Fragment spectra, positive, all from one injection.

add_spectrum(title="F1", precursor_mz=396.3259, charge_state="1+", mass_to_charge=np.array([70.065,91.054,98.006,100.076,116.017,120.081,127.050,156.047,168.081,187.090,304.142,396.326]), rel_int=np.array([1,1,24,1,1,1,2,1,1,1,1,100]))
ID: Ion formula probably C27H42NO+. This ion alone may not settle the call. It comes off at 269 s.

add_spectrum(title="F2", precursor_mz=830.3362, charge_state="1+", mass_to_charge=np.array([56.050,70.065,72.081,74.060,84.044,84.081,85.039,86.096,102.055,108.960,110.071,120.081,129.102,136.076,159.092,177.944,208.885,457.400]), rel_int=np.array([7,56,50,8,27,34,7,100,8,6,9,37,24,25,11,6,7,8]), ann=["C3H6N+","C4H8N+","C4H10N+","C3H8NO+","C4H6NO+","C5H10N+","C3H5N2O+","C5H12N+","C4H8NO2+","CHO4S+","C5H8N3+","C8H10N+","C6H13N2O+","C8H10NO+","C10H11N2+","C3NO6S+","",""])
ID: Ion C40H53N7NaO7S2+, likely [M+Na]+ of C40H53N7O7S2; structure open. Class: Carboxylic acids and derivatives. This ion alone may not settle the call. (p = 0.83). It comes off at 270 s.

add_spectrum(title="F3", precursor_mz=538.3228, charge_state="1+", mass_to_charge=np.array([69.070,73.029,76.040,86.096,89.060,101.096,112.076,120.081,129.070,133.086,134.097,144.081,144.102,145.105,146.096,161.107,164.107,172.096,179.118,196.144,335.197,336.200,349.224,367.234,368.237,445.283,520.313,538.324]), rel_int=np.array([2,2,3,3,5,3,6,14,3,3,6,5,100,3,15,11,2,2,10,23,27,2,7,59,5,2,7,9]), ann=["","","","","","","C6H10NO+","C8H10N+","","","C9H12N+","C10H10N+","C7H14NO2+ (piece *C(NC(=O)OC)C(C)(C)C)","","C10H12N+","C10H13N2+","","","C10H15N2O+","C10H18N3O+","C18H27N2O4+ (piece *CC(O)C(Cc1ccccc1)NC(=O)C(NC(=O)OC)C(C)(C)C)","","C18H29N4O3+","C18H31N4O4+","","","C26H42N5O6+ (loss of H2O)","C26H44N5O7+ precursor"])
ID: Likely COC(=O)NC(C(=O)NNCC(O)C(Cc1ccccc1)NC(=O)C(NC(=O)OC)C(C)(C)C)C(C)(C)C (C26H43N5O7, [M+H]+). Class: Carboxylic acids and derivatives. (p = 0.76). It comes off at 272 s.
Structure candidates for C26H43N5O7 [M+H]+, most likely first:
COC(=O)NC(C(=O)NNCC(O)C(Cc1ccccc1)NC(=O)C(NC(=O)OC)C(C)(C)C)C(C)(C)C (76%)
other (24%)

add_spectrum(title="F4", precursor_mz=560.3051, charge_state="1+", mass_to_charge=np.array([53.047,63.963,70.065,72.081,80.055,84.045,84.081,85.890,86.097,89.060,98.006,98.984,110.071,120.081,129.102,142.939,162.113,273.163,290.131,356.195,374.205,375.209,378.774,528.278,560.306]), rel_int=np.array([1,1,4,4,1,1,3,1,7,2,1,1,1,3,4,1,2,1,1,6,39,5,1,2,100]), ann=["","","C4H8N+","C4H10N+ valine immonium","","","C5H10N+","","C5H12N+","","","","","C8H10N+","C6H13N2O+","","C7H16NO3+","","","C18H27N3NaO3+","","","","C25H39N5NaO6+ (loss of CH4O)","C26H43N5NaO7+ precursor"])
ID: Likely COC(=O)NC(C(=O)NNCC(O)C(Cc1ccccc1)NC(=O)C(NC(=O)OC)C(C)(C)C)C(C)(C)C (C26H43N5O7, [M+Na]+). Class: Carboxylic acids and derivatives. This ion alone may not settle the call. (p = 0.72). It comes off at 272 s.

add_spectrum(title="F5", precursor_mz=432.3095, charge_state="1+", mass_to_charge=np.array([76.039,81.070,85.065,93.070,95.085,98.006,107.086,109.101,119.085,121.101,133.101,135.117,145.101,147.117,149.132,158.081,161.133,173.132,175.148,177.128,189.163,201.164,211.148,215.179,321.259,339.268,414.295,415.299]), rel_int=np.array([60,24,8,15,26,8,19,15,9,16,15,34,22,24,20,21,24,16,15,13,7,24,8,23,41,43,100,13]), ann=["C2H6NO2+","C6H9+","C5H9O+","C7H9+","C7H11+","","C8H11+","C8H13+","C9H11+","C9H13+","C10H13+","C10H15+","C11H13+","C11H15+","C11H17+","C7H12NO3+","C12H17+","C13H17+","C13H19+","C12H17O+","C14H21+","C15H21+","C16H19+","C16H23+","C24H33+","C24H35O+ (loss of C2H7NO3)","",""])
ID: Composition C26H42NO4+; not identified further. Class: Steroids and steroid derivatives. (p = 1.00). It comes off at 273 s.

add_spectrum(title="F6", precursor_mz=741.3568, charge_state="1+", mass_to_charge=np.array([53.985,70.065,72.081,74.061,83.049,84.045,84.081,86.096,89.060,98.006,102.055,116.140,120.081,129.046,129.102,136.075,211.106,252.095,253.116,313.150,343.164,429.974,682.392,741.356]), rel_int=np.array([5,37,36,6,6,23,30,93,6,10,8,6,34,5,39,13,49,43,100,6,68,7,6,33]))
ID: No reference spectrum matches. No formula scored well. Fragments with one fitting formula: 129.102 C6H13N2O+, 120.081 C8H10N+, 102.055 C4H8NO2+, 89.060 C4H9O2+, 86.096 C5H12N+, 84.081 C5H10N+, 84.045 C4H6NO+, 83.049 C5H7O+, 74.061 C3H8NO+, 72.081 C4H10N+, 70.065 C4H8N+. Often a marker: 120.081 (phenylalanine immonium), 86.096 (leucine or isoleucine immonium), 84.081 (lysine or pipecolate immonium); isomers are possible. It comes off at 274 s.

add_spectrum(title="F7", precursor_mz=300.1585, charge_state="1+", mass_to_charge=np.array([69.070,84.081,86.096,103.054,112.076,113.079,131.049,138.091,141.070,142.073,147.044,149.060,151.099,152.107,153.115,164.107,169.065,170.068,173.060,187.075,188.079,197.060,198.063,215.070,216.074,300.159]), rel_int=np.array([22,12,25,1,79,3,8,3,18,1,2,10,1,4,1,8,64,4,11,24,2,26,2,100,7,47]), ann=["C5H9+","C5H10N+","C5H12N+","","C6H10NO+","","C9H7O+","","C11H9+","","","C9H9O2+","","C9H14NO+","","C10H14NO+","C12H9O+","","C11H9O2+","C12H11O2+","","C13H9O2+","","C13H11O3+ (loss of C5H11N)","","C18H22NO3+ precursor"])
ID: Tentatively O=C(C=CC=CC=Cc1ccc(O)c(O)c1)N1CCCCC1 (C18H21NO3, [M+H]+). (p = 0.56). It comes off at 275 s.
Structure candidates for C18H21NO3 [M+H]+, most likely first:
O=C(C=CC=CC=Cc1ccc(O)c(O)c1)N1CCCCC1 (56%)
other (44%)

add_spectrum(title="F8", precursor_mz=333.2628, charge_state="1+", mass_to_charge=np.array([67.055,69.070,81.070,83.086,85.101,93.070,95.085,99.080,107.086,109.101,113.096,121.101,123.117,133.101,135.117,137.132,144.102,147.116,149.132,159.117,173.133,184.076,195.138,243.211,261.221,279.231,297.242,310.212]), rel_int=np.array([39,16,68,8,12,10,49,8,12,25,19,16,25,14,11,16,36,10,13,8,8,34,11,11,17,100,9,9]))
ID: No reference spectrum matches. No formula scored well. Losses from the precursor: 3 H2O to 279.231. Fragments with one fitting formula: 173.133 C13H17+, 159.117 C12H15+, 137.132 C10H17+, 135.117 C10H15+, 133.101 C10H13+, 123.117 C9H15+, 121.101 C9H13+, 113.096 C7H13O+, 109.101 C8H13+, 107.086 C8H11+, 99.080 C6H11O+, 95.085 C7H11+, 93.070 C7H9+, 85.101 C6H13+, 83.086 C6H11+, 81.070 C6H9+, 69.070 C5H9+, 67.055 C5H7+. It comes off at 276 s.

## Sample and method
Organism: Homo sapiens
Instrument: Q Exactive
Study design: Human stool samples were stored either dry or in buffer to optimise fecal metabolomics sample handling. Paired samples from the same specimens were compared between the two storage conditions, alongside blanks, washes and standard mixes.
Run details: material: stool; method: C18 RP UHPLC positive, Q Exactive; treatment: stored in buffer
Project: Neurogerm Core buffer-stored samples.
MassIVE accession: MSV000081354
